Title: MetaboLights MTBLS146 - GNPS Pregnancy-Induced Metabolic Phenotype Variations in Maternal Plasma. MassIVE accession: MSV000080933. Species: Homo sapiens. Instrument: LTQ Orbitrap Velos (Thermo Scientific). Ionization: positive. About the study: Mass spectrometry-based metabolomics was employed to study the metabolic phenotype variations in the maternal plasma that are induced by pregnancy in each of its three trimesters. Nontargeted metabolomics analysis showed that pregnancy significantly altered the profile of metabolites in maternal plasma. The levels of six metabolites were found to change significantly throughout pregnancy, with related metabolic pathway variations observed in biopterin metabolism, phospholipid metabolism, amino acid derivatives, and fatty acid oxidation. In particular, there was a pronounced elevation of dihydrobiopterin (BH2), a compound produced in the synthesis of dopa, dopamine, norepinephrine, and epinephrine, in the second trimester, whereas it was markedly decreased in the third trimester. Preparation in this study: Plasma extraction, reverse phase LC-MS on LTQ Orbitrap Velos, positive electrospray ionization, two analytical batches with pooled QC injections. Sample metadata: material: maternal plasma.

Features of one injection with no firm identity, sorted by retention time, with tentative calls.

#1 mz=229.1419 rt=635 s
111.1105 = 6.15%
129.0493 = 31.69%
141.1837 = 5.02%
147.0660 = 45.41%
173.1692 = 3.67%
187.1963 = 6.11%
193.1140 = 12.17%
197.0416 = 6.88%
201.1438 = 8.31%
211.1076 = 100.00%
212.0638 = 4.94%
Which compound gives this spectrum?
Ion formula C12H21O4+; adduct and structure open. This scan alone may not settle the call. Some main peaks are unassigned, so the spectrum may be mixed.

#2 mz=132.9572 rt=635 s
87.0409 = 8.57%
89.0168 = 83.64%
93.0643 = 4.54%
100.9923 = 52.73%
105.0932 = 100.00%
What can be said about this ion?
Likely inorganic or metal-containing ion. This scan alone may not settle the call.

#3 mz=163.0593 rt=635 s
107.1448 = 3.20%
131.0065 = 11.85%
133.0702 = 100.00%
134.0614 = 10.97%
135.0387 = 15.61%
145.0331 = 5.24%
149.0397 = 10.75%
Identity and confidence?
Best ion formula, uncertain: C6H11O5+. This scan alone may not settle the call. Some main peaks are unassigned, so the spectrum may be mixed.

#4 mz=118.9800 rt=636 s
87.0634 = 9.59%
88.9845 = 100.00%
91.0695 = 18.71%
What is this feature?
Likely inorganic or metal-containing ion. This scan alone may not settle the call.

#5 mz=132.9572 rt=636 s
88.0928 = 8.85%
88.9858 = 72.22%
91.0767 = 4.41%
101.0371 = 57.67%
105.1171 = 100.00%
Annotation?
Likely inorganic or metal-containing ion. This scan alone may not settle the call.

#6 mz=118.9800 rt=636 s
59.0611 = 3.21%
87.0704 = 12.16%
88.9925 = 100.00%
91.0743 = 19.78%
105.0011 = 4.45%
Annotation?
Likely inorganic or metal-containing ion. This scan alone may not settle the call.

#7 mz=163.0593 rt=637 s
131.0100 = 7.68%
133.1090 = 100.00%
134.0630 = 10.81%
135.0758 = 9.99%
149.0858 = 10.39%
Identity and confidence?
Best ion formula, uncertain: C6H11O5+. This scan alone may not settle the call. Some main peaks are unassigned, so the spectrum may be mixed.

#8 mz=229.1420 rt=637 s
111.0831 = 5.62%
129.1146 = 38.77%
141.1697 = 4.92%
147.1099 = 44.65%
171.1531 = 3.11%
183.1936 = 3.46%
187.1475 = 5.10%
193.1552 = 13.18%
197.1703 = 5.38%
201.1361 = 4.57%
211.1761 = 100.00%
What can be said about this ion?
Ion formula C12H21O4+; adduct and structure open. This scan alone may not settle the call. Some main peaks are unassigned, so the spectrum may be mixed.
